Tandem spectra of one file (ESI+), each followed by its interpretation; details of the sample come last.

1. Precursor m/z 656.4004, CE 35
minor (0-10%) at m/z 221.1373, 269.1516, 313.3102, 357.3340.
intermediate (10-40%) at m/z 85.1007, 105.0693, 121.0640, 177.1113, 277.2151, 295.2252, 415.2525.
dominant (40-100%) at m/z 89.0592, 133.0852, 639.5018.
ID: Ion C34H58NO11+, likely [M+NH4]+ of C34H54O11; structure open. A better scan would help confirm this. The spectrum may be mixed. tR 1.9 min.
Assigned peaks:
m/z 85.1007 C6H13+
m/z 89.0592 C4H9O2+
m/z 105.0693 C8H9+
m/z 121.0640 C8H9O+
m/z 133.0852 C6H13O3+
m/z 177.1113 C8H17O4+
m/z 221.1373 C10H21O5+
m/z 269.1516 C18H21O2+
m/z 277.2151 C18H29O2+
m/z 295.2252 C18H31O3+
m/z 357.3340 C22H45O3+
m/z 415.2525 C18H39O10+

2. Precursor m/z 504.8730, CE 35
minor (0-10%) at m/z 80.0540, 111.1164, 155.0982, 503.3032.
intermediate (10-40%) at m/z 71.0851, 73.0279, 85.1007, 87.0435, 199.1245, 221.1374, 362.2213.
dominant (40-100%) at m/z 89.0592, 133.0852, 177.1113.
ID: No confident formula. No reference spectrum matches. The spectrum may be mixed. tR 1.9 min.

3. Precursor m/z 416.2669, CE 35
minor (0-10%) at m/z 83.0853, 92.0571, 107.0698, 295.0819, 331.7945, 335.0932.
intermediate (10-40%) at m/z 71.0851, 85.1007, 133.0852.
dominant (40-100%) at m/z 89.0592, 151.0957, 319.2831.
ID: Tentatively 2-[2-(2-dodecoxyethoxy)ethoxy]ethyl hydrogen sulfate, CCCCCCCCCCCCOCCOCCOCCOS(=O)(=O)O or a related isomer (C18H38O7S, [M+NH4]+). Likely class: Organic sulfuric acids and derivatives. tR 1.9 min.
Assigned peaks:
m/z 71.0851 C5H11+
m/z 85.1007 C6H13+
m/z 89.0592 C4H9O2+
m/z 107.0698 C4H11O3+
m/z 133.0852 C6H13O3+
m/z 151.0957 C6H15O4+
m/z 319.2831 C18H39O4+
Possible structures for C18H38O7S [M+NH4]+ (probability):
2-[2-(2-dodecoxyethoxy)ethoxy]ethyl hydrogen sulfate, CCCCCCCCCCCCOCCOCCOCCOS(=O)(=O)O, p=69%
other, p=31%

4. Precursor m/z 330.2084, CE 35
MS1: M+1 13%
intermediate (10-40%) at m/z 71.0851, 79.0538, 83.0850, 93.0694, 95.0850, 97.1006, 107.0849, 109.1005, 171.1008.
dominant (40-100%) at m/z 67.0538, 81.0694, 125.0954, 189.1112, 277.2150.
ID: No confident formula. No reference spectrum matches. tR 1.9 min.

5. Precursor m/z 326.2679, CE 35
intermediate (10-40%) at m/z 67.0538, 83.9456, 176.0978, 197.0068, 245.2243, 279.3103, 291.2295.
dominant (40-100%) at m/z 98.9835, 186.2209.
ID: Ion formula probably C19H36NO3+. tR 1.9 min.

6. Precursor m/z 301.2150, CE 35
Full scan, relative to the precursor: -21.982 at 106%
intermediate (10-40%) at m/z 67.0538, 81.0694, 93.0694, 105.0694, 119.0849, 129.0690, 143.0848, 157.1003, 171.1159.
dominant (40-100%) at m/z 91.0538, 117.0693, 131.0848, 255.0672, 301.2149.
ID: The ion is C20H29O2+. tR 1.9 min.
Assigned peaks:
m/z 67.0538 C5H7+
m/z 81.0694 C6H9+
m/z 91.0538 C7H7+
m/z 93.0694 C7H9+
m/z 105.0694 C8H9+
m/z 117.0693 C9H9+
m/z 119.0849 C9H11+
m/z 129.0690 C10H9+
m/z 131.0848 C10H11+
m/z 143.0848 C11H11+
m/z 157.1003 C12H13+
m/z 171.1159 C13H15+
m/z 301.2149 C20H29O2+ precursor

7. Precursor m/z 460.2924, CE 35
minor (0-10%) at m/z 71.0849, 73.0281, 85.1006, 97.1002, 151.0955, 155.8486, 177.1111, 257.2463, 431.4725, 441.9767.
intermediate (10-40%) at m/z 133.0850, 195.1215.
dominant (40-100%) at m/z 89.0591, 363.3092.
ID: [M+NH4]+ of C20H42O8S; probably CCCCCCCCCCCCOCCOCCOCCOCCOS(=O)(=O)O or a near isomer. Likely class: Organic sulfuric acids and derivatives. The spectrum may be mixed. tR 1.9 min.
Assigned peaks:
m/z 71.0849 C5H11+
m/z 85.1006 C6H13+
m/z 89.0591 C4H9O2+
m/z 133.0850 C6H13O3+
m/z 177.1111 C8H17O4+
m/z 195.1215 C8H19O5+
m/z 363.3092 C20H43O5+
Possible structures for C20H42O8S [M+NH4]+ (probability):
CCCCCCCCCCCCOCCOCCOCCOCCOS(=O)(=O)O, p=75%
other, p=25%

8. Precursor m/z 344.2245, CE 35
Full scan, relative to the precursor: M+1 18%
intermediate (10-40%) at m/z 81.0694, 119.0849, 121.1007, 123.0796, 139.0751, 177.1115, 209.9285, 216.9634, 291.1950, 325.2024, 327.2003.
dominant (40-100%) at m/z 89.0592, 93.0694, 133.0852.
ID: No confident formula. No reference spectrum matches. tR 1.9 min.

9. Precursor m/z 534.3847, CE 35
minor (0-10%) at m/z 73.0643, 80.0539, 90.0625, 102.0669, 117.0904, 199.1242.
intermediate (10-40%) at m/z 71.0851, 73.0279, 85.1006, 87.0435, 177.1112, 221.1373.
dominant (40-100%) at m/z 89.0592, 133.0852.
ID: No confident formula. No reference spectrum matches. The spectrum may be mixed. tR 1.9 min.

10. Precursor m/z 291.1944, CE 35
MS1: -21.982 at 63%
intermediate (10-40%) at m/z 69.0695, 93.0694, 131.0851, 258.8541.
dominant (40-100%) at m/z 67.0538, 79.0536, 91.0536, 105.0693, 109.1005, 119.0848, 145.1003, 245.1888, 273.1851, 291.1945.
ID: The ion is C18H27O3+. tR 1.9 min.
Assigned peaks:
m/z 67.0538 C5H7+
m/z 69.0695 C5H9+
m/z 79.0536 C6H7+
m/z 91.0536 C7H7+
m/z 93.0694 C7H9+
m/z 105.0693 C8H9+
m/z 109.1005 C8H13+
m/z 119.0848 C9H11+
m/z 131.0851 C10H11+
m/z 145.1003 C11H13+
m/z 245.1888 C17H25O+
m/z 291.1945 C18H27O3+ precursor

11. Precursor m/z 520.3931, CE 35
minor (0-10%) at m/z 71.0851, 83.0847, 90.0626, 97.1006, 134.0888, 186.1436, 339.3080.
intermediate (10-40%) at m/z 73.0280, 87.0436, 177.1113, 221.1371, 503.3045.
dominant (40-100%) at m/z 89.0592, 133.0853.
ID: No confident formula. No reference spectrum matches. tR 1.9 min.

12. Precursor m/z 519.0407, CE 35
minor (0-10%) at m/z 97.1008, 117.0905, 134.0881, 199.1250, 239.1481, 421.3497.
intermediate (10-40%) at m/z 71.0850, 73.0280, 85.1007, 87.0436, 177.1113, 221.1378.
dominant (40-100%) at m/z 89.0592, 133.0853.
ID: No confident formula. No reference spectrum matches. tR 1.9 min.

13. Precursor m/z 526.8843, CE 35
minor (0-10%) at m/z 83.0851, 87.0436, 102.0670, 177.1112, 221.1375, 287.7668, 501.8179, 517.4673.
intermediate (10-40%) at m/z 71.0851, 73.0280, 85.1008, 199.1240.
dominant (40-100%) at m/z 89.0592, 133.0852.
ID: No confident formula. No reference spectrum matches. The spectrum may be mixed. tR 1.9 min.

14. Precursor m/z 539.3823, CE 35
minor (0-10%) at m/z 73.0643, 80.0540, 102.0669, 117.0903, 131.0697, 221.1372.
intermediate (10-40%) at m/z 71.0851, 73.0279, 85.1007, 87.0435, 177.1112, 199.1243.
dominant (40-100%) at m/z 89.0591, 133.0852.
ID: Reads as multiply charged ion. Another ion of the same compound would help confirm this. The spectrum may be mixed. tR 1.9 min.

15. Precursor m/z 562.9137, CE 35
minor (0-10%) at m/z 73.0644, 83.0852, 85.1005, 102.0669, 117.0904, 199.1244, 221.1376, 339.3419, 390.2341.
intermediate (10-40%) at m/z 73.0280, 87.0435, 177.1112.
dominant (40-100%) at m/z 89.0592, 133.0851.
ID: No confident formula. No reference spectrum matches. The spectrum may be mixed. tR 2.0 min.

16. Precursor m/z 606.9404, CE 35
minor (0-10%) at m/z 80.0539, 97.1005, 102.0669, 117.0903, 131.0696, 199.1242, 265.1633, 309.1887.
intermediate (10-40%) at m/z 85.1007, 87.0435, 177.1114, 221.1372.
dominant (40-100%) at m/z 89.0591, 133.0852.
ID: No confident formula. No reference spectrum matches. The spectrum may be mixed. tR 2.0 min.

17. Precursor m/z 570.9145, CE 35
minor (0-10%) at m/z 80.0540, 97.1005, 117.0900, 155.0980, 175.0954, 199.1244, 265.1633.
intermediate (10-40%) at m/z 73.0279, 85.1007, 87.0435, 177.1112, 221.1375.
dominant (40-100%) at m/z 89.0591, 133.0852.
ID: No confident formula. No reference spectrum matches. The spectrum may be mixed. tR 2.0 min.

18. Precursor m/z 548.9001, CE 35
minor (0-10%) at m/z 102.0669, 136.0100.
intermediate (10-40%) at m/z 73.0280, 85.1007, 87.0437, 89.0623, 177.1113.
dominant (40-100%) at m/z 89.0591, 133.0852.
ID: No confident formula. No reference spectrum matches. tR 2.0 min.

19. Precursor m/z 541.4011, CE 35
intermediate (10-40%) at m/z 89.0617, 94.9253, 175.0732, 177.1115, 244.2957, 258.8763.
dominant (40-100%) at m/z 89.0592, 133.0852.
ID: No confident formula. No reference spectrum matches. tR 2.0 min.

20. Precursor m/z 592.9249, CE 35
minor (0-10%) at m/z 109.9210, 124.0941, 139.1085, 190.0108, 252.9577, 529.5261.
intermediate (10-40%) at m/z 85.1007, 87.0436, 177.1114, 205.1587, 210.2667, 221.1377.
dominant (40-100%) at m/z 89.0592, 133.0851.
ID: No confident formula. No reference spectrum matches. The spectrum may be mixed. tR 2.0 min.

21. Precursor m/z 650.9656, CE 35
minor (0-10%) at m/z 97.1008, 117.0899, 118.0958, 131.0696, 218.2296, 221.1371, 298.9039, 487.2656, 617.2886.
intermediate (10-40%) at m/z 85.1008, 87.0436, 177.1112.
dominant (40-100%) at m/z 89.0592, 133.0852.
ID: No confident formula. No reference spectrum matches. tR 2.0 min.

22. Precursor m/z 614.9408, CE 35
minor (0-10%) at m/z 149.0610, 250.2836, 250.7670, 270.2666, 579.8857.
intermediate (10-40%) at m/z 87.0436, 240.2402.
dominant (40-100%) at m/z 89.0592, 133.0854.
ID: No confident formula. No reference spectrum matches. The spectrum may be mixed. tR 2.0 min.

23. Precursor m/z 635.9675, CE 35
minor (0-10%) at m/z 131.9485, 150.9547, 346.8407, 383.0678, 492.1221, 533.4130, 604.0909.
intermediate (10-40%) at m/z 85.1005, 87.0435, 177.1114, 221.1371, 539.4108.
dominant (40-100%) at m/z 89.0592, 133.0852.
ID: No confident formula. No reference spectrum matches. tR 2.0 min.

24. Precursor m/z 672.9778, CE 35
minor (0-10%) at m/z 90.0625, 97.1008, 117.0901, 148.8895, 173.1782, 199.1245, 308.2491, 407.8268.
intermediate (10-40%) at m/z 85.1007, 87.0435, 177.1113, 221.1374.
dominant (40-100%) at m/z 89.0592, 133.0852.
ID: No confident formula. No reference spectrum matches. The spectrum may be mixed. tR 2.0 min.

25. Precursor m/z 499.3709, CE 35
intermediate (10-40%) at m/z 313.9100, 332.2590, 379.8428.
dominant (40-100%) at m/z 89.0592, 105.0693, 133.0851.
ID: Reads as multiply charged ion. Another ion of the same compound would help confirm this. tR 2.0 min.

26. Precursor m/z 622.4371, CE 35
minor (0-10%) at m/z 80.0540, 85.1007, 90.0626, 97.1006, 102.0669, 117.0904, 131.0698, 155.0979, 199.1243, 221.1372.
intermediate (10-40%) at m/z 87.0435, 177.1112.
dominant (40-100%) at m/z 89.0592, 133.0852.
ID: No confident formula. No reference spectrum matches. tR 2.0 min.

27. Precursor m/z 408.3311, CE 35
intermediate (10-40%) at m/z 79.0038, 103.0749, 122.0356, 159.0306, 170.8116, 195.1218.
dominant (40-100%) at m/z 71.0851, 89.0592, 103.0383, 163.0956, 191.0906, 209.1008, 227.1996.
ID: Ranked ion formulas (unconfirmed): C21H46NO6+ (score 0.41, explains 78%). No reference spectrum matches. tR 2.0 min.

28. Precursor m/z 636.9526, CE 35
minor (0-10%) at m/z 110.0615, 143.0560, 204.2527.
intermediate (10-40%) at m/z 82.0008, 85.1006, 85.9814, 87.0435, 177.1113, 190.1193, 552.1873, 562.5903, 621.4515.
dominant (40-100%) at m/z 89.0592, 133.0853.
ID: No confident formula. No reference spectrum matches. The spectrum may be mixed. tR 2.0 min.

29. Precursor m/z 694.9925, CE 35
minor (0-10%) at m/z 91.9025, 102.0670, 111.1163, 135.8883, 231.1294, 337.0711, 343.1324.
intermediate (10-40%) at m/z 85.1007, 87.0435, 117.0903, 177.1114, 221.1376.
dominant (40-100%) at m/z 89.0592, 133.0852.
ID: No confident formula. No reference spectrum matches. tR 2.0 min.

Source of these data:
Source: Homo sapiens
Mass spectrometer: Obitrap ID-X Tribrid
Decomposition stage: Fresh
Clinical group: deceased body donor
Time: 2-10 days (fresh, pre-placement)
Material: tibial bone
Method: HILIC, positive ESI, metabolomics
Title: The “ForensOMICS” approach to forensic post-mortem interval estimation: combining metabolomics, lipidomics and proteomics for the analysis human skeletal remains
